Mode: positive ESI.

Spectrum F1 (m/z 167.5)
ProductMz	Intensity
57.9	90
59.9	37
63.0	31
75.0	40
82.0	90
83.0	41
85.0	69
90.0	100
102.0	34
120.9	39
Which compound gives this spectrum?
Reads as inorganic or metal-containing ion. This scan alone may not settle the call. Elutes at 1.6 min.

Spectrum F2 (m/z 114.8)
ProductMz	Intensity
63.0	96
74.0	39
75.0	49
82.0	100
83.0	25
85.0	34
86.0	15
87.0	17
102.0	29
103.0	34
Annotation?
Reads as inorganic or metal-containing ion. This scan alone may not settle the call. Elutes at 1.6 min.

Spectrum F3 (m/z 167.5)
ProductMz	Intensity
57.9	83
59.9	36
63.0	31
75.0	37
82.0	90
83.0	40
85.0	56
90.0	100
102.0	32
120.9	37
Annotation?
Reads as inorganic or metal-containing ion. Elutes at 1.6 min.

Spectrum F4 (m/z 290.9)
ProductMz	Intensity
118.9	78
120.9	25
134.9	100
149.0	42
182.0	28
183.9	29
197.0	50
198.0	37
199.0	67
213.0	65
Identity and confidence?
Reads as inorganic or metal-containing ion. Elutes at 1.6 min.

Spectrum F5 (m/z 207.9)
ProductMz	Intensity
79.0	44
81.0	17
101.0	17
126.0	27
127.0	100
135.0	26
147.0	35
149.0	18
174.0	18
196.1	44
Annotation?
Reads as inorganic or metal-containing ion. This scan alone may not settle the call. Elutes at 1.6 min.

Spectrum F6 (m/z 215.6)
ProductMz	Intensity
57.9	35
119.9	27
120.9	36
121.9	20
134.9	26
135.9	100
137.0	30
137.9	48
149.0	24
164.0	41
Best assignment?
Reads as inorganic or metal-containing ion. Elutes at 1.6 min.

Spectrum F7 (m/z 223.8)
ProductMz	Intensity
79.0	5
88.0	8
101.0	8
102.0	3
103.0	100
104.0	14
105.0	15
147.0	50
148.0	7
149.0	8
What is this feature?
Reads as inorganic or metal-containing ion. This scan alone may not settle the call. Elutes at 1.6 min.

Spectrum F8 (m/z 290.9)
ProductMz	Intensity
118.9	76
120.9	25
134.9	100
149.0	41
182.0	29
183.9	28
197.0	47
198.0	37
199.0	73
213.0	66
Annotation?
Reads as inorganic or metal-containing ion. Elutes at 1.7 min.

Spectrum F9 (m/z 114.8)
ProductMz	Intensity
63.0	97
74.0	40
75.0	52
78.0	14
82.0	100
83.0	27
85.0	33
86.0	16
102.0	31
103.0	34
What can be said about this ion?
Reads as inorganic or metal-containing ion. This scan alone may not settle the call. Elutes at 1.7 min.

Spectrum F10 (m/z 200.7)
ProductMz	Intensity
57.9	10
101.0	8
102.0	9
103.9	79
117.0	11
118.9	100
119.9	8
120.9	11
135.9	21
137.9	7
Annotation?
Reads as inorganic or metal-containing ion. Elutes at 1.6 min.

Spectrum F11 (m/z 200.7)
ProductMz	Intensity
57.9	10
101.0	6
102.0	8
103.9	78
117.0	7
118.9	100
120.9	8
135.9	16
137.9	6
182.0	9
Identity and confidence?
Reads as inorganic or metal-containing ion. Elutes at 1.6 min.

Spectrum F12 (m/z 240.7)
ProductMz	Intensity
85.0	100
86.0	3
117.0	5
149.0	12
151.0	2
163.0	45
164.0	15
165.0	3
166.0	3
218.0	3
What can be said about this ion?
Reads as inorganic or metal-containing ion. Elutes at 1.6 min.

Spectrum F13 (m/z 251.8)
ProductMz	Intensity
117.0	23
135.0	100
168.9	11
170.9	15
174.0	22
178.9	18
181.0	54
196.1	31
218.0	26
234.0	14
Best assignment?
Reads as inorganic or metal-containing ion. Elutes at 1.7 min.

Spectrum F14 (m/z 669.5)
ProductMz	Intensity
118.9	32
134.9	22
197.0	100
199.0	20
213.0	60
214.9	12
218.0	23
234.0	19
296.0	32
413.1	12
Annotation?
Reads as inorganic or metal-containing ion. Elutes at 1.7 min.

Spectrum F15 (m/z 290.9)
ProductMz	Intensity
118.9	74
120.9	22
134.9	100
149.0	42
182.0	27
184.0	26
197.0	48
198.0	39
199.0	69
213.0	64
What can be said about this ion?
Reads as inorganic or metal-containing ion. Elutes at 1.7 min.

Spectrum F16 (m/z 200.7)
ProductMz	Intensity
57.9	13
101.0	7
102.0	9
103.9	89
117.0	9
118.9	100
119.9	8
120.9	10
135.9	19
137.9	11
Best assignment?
Reads as inorganic or metal-containing ion. Elutes at 1.7 min.

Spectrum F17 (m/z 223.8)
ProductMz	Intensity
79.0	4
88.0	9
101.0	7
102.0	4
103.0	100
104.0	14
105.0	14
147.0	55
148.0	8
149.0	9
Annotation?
Reads as inorganic or metal-containing ion. This scan alone may not settle the call. Elutes at 1.6 min.

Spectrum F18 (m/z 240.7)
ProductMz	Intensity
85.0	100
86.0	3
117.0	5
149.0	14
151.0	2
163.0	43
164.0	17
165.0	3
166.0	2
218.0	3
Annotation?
Reads as inorganic or metal-containing ion. Elutes at 1.7 min.

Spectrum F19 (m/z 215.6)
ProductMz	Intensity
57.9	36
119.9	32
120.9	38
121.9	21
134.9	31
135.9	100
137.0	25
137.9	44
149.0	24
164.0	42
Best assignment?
Reads as inorganic or metal-containing ion. Elutes at 1.6 min.

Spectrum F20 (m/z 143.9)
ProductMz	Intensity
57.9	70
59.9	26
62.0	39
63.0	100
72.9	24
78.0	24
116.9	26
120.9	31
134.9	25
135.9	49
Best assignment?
Reads as inorganic or metal-containing ion. Elutes at 1.7 min.

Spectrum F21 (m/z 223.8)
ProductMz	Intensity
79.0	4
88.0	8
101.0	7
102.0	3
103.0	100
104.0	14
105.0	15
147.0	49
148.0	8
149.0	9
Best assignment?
Reads as inorganic or metal-containing ion. This scan alone may not settle the call. Elutes at 1.7 min.

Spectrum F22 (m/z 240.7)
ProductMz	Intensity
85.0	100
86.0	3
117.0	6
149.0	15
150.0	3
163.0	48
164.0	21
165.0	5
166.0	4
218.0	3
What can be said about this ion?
Reads as inorganic or metal-containing ion. Elutes at 1.7 min.

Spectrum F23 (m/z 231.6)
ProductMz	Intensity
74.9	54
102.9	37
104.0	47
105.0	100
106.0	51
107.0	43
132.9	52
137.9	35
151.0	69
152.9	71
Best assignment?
Reads as inorganic or metal-containing ion. This scan alone may not settle the call. Elutes at 1.7 min.

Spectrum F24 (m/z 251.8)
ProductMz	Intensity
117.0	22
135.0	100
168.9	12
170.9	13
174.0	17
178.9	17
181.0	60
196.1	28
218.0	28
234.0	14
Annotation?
Reads as inorganic or metal-containing ion. Elutes at 1.7 min.

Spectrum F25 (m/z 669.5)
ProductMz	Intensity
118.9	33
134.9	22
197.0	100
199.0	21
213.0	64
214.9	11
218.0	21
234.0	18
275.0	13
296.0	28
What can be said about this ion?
Reads as inorganic or metal-containing ion. Elutes at 1.6 min.

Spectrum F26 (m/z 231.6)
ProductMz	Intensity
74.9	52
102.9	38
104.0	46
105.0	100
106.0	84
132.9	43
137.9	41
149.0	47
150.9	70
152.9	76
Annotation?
Reads as inorganic or metal-containing ion. This scan alone may not settle the call. Elutes at 1.6 min.

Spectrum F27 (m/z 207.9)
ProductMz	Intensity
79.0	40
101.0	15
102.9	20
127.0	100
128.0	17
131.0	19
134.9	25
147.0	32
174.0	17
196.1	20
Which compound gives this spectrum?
Reads as inorganic or metal-containing ion. This scan alone may not settle the call. Elutes at 1.7 min.

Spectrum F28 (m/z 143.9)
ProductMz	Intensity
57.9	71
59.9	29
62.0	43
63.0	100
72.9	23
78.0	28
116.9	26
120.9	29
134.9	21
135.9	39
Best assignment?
Reads as inorganic or metal-containing ion. Elutes at 1.6 min.

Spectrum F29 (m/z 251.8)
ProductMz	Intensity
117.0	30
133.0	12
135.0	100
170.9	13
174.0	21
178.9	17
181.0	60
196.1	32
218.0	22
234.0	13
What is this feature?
Reads as inorganic or metal-containing ion. Elutes at 1.6 min.

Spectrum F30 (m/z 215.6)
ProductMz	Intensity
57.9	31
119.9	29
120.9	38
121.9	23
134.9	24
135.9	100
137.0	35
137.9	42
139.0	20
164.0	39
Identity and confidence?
Reads as inorganic or metal-containing ion. Elutes at 1.7 min.

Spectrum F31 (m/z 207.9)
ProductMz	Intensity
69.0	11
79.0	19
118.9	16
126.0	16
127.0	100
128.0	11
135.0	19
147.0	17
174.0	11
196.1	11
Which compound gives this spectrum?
Reads as inorganic or metal-containing ion. This scan alone may not settle the call. Elutes at 1.6 min.

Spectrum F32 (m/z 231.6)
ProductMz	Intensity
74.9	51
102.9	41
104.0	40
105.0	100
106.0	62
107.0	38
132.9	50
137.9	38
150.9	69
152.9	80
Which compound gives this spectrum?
Reads as inorganic or metal-containing ion. This scan alone may not settle the call. Elutes at 1.6 min.

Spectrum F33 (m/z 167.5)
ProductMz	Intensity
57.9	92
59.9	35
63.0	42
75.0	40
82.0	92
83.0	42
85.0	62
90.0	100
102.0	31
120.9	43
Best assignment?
Reads as inorganic or metal-containing ion. This scan alone may not settle the call. Elutes at 1.7 min.

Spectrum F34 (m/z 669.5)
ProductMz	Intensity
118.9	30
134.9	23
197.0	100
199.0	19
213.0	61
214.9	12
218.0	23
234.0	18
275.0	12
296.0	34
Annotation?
Reads as inorganic or metal-containing ion. Elutes at 1.7 min.

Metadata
Organism: Brachypodium distachyon
MS platform: TripleTOF 6600
Preparation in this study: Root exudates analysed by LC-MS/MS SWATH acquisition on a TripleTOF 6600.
Material: root exudate
Method: LC-MS/MS SWATH, TripleTOF 6600
Title: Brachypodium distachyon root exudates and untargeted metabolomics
